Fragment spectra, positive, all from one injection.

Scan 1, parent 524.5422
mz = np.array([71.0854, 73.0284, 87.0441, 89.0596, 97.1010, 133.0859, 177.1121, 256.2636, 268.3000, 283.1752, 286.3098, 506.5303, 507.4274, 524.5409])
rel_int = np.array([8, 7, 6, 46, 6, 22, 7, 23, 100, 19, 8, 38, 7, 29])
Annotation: C34H70NO2+; most likely C34H69NO2 as [M+H]+. No structure assigned. This scan alone may not settle the call. The spectrum may be mixed. Observed at 507 s. CE 35.
Candidates for C34H69NO2 [M+H]+, with the chance of each: N-[(2S,3R)-3-hydroxyoctadecan-2-yl]hexadecanamide, CCCCCCCCCCCCCCCC(=O)NC(C)C(O)CCCCCCCCCCCCCCC (0.30); none of these (0.70)
Peak formulas, by exact mass: 71.0854 = C5H11+; 73.0284 = C3H5O2+; 87.0441 = C4H7O2+; 97.1010 = C7H13+; 256.2636 = C16H34NO+; 268.3000 = C18H38N+; 286.3098 = C18H40NO+; 506.5303 = C34H68NO+ (H2O lost); 524.5409 = C34H70NO2+ precursor

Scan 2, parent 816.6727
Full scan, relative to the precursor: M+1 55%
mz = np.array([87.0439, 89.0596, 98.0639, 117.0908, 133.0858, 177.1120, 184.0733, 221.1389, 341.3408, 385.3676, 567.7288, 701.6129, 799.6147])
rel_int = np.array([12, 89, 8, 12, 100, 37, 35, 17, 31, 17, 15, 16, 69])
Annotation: By mass alone: 117.0908 C6H13O2+, 89.0596 C4H9O2+, 87.0439 C4H7O2+. Often a marker: 89.0596 (polyethylene glycol unit); isomers are possible. Observed at 508 s. CE 35.

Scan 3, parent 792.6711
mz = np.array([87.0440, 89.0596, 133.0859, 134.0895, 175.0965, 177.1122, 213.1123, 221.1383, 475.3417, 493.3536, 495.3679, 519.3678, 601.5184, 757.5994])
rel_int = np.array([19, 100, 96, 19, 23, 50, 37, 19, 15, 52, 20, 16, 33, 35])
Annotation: Ion formula probably C48H90NO7+. This ion alone may not settle the call. The spectrum may be mixed. Observed at 510 s. CE 35.
Peak formulas, by exact mass: 87.0440 = C4H7O2+; 175.0965 = C8H15O4+; 213.1123 = C11H17O4+; 493.3536 = C29H49O6+; 495.3679 = C29H51O6+; 601.5184 = C39H69O4+ (C9H21NO3 lost)

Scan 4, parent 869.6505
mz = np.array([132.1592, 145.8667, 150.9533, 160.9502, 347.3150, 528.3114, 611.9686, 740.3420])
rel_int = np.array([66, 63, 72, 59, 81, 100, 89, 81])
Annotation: Ion formula probably C51H90NaO9+. This scan alone may not settle the call. Observed at 509 s. CE 35.

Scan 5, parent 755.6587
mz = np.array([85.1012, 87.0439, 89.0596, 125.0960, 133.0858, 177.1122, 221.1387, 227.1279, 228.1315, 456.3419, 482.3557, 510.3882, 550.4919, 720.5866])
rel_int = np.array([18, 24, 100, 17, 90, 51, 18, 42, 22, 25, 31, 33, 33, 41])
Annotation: By mass alone: 125.0960 C8H13O+, 89.0596 C4H9O2+, 87.0439 C4H7O2+, 85.1012 C6H13+. Often a marker: 89.0596 (polyethylene glycol unit); isomers are possible. The spectrum may be mixed. Observed at 510 s. CE 35.

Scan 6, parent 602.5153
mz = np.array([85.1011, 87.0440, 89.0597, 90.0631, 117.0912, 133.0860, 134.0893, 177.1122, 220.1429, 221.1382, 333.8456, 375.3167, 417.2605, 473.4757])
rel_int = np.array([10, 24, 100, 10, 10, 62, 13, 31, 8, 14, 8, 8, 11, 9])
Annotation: By mass alone: 117.0912 C6H13O2+, 89.0597 C4H9O2+, 87.0440 C4H7O2+, 85.1011 C6H13+. Often a marker: 89.0597 (polyethylene glycol unit); isomers are possible. The spectrum may be mixed. Observed at 508 s. CE 35.

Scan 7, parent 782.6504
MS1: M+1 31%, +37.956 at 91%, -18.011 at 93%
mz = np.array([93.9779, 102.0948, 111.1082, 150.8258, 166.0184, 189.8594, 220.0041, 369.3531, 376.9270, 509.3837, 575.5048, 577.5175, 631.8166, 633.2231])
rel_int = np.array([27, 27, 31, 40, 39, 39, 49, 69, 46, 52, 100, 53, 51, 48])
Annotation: Ion formula probably C46H88NO8+. This scan alone may not settle the call. Observed at 504 s. CE 35.

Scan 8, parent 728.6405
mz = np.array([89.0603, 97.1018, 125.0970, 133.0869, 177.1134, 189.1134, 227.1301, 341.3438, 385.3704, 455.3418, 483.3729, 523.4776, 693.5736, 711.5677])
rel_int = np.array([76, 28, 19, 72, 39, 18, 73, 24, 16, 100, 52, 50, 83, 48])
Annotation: No confident match or formula. Observed at 508 s. CE 35.

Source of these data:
Organism: Homo sapiens
Mass spectrometer: Obitrap ID-X Tribrid
Time: 2-10 days (fresh, pre-placement)
Decomposition stage: Fresh
Material: tibial bone
Clinical group: deceased body donor
Method: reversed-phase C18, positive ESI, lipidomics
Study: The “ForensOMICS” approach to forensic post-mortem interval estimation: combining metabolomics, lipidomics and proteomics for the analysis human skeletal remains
